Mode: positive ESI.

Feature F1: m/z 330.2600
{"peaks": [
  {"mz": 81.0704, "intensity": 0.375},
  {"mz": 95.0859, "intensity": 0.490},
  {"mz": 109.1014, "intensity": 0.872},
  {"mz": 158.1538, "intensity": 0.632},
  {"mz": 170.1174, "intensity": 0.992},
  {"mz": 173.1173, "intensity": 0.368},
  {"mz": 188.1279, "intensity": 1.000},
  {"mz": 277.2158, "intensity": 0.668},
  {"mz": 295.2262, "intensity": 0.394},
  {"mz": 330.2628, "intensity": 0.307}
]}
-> Fragments with one fitting formula: 109.1014 C8H13+, 95.0859 C7H11+, 81.0704 C6H9+. Retention time: 228 s.

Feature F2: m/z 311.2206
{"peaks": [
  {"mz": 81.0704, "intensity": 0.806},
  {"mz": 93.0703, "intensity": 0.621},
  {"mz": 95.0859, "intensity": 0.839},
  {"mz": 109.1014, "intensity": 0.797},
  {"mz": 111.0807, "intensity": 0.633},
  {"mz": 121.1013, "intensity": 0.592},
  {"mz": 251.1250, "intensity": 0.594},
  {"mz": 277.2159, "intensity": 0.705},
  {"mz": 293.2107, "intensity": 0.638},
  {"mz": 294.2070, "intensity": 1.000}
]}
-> Composition C18H31O4+; not identified further. Retention time: 229 s.
Chance of each structure for C18H30O4 [M+H]+: 12-[(Z)-1-hydroxyhex-3-enoxy]dodeca-9,11-dienoic acid, CCC=CCC(O)OC=CC=CCCCCCCCC(=O)O, p=0.06; CCC=CCC=CC=COC(O)CCCCCCCC(=O)O, p=0.04; other, p=0.90
Fragment ions: 293.2107 C18H29O3+ loss of H2O; 111.0807 C7H11O+; 109.1014 C8H13+; 95.0859 C7H11+; 93.0703 C7H9+; 81.0704 C6H9+

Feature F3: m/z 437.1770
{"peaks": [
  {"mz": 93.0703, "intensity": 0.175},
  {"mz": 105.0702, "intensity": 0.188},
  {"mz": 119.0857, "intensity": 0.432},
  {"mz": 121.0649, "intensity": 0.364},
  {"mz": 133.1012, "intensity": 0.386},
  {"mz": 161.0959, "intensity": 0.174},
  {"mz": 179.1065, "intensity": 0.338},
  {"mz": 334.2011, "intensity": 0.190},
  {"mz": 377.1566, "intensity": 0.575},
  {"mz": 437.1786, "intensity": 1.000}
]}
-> Ion C20H30NaO9+, likely [M+Na]+ of C20H30O9; structure open. This scan alone may not settle the call. Retention time: 229 s.
Fragment ions: 437.1786 precursor; 377.1566 C18H26NaO7+ loss of C2H4O2; 179.1065 C11H15O2+; 161.0959 C11H13O+; 121.0649 C8H9O+; 119.0857 C9H11+; 105.0702 C8H9+; 93.0703 C7H9+

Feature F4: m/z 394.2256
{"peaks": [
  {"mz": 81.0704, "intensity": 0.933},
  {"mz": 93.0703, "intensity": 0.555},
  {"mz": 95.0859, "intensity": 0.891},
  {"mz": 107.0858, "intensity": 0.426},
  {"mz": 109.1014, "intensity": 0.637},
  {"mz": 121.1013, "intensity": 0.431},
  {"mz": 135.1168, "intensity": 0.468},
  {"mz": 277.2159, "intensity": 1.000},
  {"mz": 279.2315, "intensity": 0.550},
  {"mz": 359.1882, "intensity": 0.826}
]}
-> Ion C18H36NO6S+, likely [M+NH4]+ of C18H32O6S; structure open. Retention time: 230 s.
Fragment ions: 359.1882 C18H31O5S+ loss of H2O + NH3; 135.1168 C10H15+; 109.1014 C8H13+; 107.0858 C8H11+; 95.0859 C7H11+; 93.0703 C7H9+; 81.0704 C6H9+

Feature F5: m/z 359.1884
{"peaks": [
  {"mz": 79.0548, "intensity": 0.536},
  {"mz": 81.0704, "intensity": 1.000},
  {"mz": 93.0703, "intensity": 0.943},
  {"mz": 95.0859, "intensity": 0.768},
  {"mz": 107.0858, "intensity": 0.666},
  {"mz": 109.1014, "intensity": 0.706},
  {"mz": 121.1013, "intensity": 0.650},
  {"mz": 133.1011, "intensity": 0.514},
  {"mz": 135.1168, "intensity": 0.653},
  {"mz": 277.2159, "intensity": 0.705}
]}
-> Fragments with one fitting formula: 135.1168 C10H15+, 109.1014 C8H13+, 107.0858 C8H11+, 95.0859 C7H11+, 93.0703 C7H9+, 81.0704 C6H9+, 79.0548 C6H7+. Tentative formulas, best first: C18H31O5S+ (score 0.33, explains 100%). Retention time: 231 s.

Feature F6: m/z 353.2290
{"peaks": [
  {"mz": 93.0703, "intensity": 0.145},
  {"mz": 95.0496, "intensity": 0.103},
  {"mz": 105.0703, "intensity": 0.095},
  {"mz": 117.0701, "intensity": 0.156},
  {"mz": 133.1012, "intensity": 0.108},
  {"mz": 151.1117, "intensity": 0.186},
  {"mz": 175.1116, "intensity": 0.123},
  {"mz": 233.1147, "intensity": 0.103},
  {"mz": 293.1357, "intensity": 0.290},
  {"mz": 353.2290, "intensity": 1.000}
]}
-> Ion C18H34NaO5+, likely [M+Na]+ of C18H34O5; structure open. Retention time: 231 s.
Fragment ions: 353.2290 precursor; 175.1116 C12H15O+ loss of C6H19NaO4; 151.1117 C10H15O+; 117.0701 C9H9+; 105.0703 C8H9+; 95.0496 C6H7O+; 93.0703 C7H9+

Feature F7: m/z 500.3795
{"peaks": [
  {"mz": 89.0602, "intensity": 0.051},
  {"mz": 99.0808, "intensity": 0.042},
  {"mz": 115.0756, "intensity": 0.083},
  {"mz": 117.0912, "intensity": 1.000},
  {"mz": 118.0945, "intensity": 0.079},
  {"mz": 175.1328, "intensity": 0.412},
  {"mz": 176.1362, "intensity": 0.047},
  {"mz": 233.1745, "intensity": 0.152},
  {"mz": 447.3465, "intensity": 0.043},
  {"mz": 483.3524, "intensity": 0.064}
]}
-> Likely PPG (8), CC(O)COC(C)COC(C)COC(C)COC(C)COC(C)COC(C)COC(C)CO (C24H50O9, [M+NH4]+). Retention time: 231 s.
Chance of each structure for C24H50O9 [M+NH4]+: PPG (8), CC(O)COC(C)COC(C)COC(C)COC(C)COC(C)COC(C)COC(C)CO, p=0.76; OCCCOCCCOCCCOCCCOCCCOCCCOCCCOCCCO, p=0.05; CC(O)COC(C)COC(C)COC(C)COCC(C)OCC(C)OCC(C)OCC(C)O, p=0.04; other, p=0.15
Fragment ions: 483.3524 C24H51O9+ loss of NH3; 233.1745 C12H25O4+; 175.1328 C9H19O3+; 117.0912 C6H13O2+; 115.0756 C6H11O2+; 99.0808 C6H11O+; 89.0602 C4H9O2+ (piece *COC(C)CO)

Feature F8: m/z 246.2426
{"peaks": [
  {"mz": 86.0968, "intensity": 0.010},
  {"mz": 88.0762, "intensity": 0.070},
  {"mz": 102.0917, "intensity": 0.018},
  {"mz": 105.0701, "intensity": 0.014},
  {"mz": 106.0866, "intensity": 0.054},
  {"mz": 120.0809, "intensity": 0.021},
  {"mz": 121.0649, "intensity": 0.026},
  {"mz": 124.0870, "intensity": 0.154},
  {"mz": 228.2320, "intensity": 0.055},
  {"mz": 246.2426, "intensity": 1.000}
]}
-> Composition C14H32NO2+; not identified further. Retention time: 233 s.

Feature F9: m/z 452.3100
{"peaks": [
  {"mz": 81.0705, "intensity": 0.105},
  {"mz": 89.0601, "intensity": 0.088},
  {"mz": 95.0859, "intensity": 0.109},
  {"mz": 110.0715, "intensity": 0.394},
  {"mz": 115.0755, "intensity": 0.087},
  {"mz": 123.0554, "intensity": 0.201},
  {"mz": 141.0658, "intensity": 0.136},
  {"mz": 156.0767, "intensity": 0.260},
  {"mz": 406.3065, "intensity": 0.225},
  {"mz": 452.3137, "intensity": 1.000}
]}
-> Ion C24H42N3O5+, likely [M+H]+ of C24H41N3O5; structure open. Class: Carboxylic acids and derivatives. This scan alone may not settle the call. Retention time: 234 s.
Chance of each structure for C24H41N3O5 [M+H]+: O=C(O)CCCCCCCCCCCCCCCCC(=O)NC(Cc1cnc[nH]1)C(=O)O (in silico), p=0.10; O=C(CCCCCCCC1OC1CCCCCCCCO)NC(Cc1cnc[nH]1)C(=O)O (in silico), p=0.03; other, p=0.87
Fragment ions: 452.3137 precursor; 406.3065 C23H40N3O3+ loss of CH2O2; 156.0767 C6H10N3O2+; 141.0658 C6H9N2O2+; 123.0554 C6H7N2O+; 115.0755 C6H11O2+; 110.0715 C5H8N3+; 95.0859 C7H11+; 81.0705 C6H9+

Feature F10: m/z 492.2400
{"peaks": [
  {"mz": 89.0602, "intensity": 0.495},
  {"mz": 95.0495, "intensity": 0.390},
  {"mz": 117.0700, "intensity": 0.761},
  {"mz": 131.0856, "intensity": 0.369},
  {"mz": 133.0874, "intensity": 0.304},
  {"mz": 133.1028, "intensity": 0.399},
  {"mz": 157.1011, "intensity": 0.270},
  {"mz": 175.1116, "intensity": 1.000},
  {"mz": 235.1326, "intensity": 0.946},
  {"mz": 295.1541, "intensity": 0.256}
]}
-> Fragments with one fitting formula: 157.1011 C12H13+, 131.0856 C10H11+, 117.0700 C9H9+, 95.0495 C6H7O+, 89.0602 C4H9O2+. Retention time: 235 s.

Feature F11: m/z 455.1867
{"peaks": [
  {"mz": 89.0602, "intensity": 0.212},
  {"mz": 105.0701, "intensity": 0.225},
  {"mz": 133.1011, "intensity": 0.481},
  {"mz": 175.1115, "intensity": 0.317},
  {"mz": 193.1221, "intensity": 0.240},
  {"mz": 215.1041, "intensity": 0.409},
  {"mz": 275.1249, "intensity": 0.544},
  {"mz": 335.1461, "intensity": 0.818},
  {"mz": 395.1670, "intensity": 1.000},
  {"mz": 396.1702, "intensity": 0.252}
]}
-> Ion C20H32NaO10+, likely [M+Na]+ of C20H32O10; structure open. Retention time: 236 s.
Chance of each structure for C20H32O10 [M+Na]+: 5,6,7,8-tetraacetyloxydodecanoic acid, CCCCC(OC(C)=O)C(OC(C)=O)C(OC(C)=O)C(CCCC(=O)O)OC(C)=O, p=0.20; other, p=0.80
Fragment ions: 395.1670 C18H28NaO8+ loss of C2H4O2; 335.1461 C16H24NaO6+ loss of C4H8O4; 275.1249 C14H20NaO4+ loss of C6H12O6; 215.1041 C12H16NaO2+; 193.1221 C12H17O2+; 175.1115 C12H15O+; 105.0701 C8H9+; 89.0602 C4H9O2+

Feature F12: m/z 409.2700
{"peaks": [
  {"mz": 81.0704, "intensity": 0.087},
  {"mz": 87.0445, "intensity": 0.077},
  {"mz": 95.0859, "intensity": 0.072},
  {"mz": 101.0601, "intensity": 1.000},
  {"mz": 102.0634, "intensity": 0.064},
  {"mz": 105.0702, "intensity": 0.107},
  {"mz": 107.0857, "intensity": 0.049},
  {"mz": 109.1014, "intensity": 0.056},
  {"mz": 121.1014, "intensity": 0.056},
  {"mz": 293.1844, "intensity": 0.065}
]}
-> Fragments with one fitting formula: 109.1014 C8H13+, 105.0702 C8H9+, 101.0601 C5H9O2+, 95.0859 C7H11+, 87.0445 C4H7O2+, 81.0704 C6H9+. Tentative formulas, best first: C22H37N2O5+ (score 0.28, explains 83%). Retention time: 236 s.

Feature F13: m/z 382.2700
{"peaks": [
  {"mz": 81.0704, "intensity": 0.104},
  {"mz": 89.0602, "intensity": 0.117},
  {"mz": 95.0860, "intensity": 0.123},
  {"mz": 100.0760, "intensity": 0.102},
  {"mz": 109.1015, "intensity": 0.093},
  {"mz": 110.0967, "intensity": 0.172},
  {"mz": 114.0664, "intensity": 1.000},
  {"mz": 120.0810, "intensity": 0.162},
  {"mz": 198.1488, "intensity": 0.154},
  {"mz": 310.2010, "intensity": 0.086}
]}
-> Tentative formulas, best first: C20H36N3O4+ (score 0.70, explains 96%). The first would be C20H35N3O4 as [M+H]+. Under C20H36N3O4+: assigned ions: 310.2010 C17H28NO4+, 198.1488 C11H20NO2+, 120.0810 C8H10N+, 114.0664 C4H8N3O+, 110.0967 C7H12N+, 109.1015 C8H13+, 100.0760 C5H10NO+, 95.0860 C7H11+, 81.0704 C6H9+. Retention time: 237 s.

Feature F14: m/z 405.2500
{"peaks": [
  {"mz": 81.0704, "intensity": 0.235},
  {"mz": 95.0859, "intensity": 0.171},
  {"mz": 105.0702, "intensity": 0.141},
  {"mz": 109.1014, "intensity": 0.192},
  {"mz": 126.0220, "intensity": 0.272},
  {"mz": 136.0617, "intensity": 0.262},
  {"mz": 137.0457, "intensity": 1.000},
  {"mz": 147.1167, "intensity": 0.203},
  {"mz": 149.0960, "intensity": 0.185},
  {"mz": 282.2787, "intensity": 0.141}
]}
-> Ion formula probably C21H33N4O4+. This scan alone may not settle the call. Retention time: 237 s.
Fragment ions: 149.0960 C10H13O+; 147.1167 C11H15+; 137.0457 C5H5N4O+; 136.0617 C4H10NO4+; 109.1014 C8H13+; 105.0702 C8H9+; 95.0859 C7H11+; 81.0704 C6H9+

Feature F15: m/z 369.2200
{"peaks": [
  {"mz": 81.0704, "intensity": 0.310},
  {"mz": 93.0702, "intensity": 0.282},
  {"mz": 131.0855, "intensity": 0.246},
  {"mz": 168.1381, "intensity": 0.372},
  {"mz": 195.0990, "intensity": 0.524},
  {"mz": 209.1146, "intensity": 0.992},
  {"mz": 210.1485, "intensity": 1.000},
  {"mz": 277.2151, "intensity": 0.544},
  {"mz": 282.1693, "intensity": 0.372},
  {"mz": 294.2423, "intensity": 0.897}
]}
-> Fragments with one fitting formula: 131.0855 C10H11+, 93.0702 C7H9+, 81.0704 C6H9+. Retention time: 237 s.

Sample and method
Source: Homo sapiens
Instrument: Q Exactive
Preparation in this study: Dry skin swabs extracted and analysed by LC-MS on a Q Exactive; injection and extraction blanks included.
Material: skin swab, left hip (dry swab)
Time: 12 days since placement
Clinical group: post rupture
Project: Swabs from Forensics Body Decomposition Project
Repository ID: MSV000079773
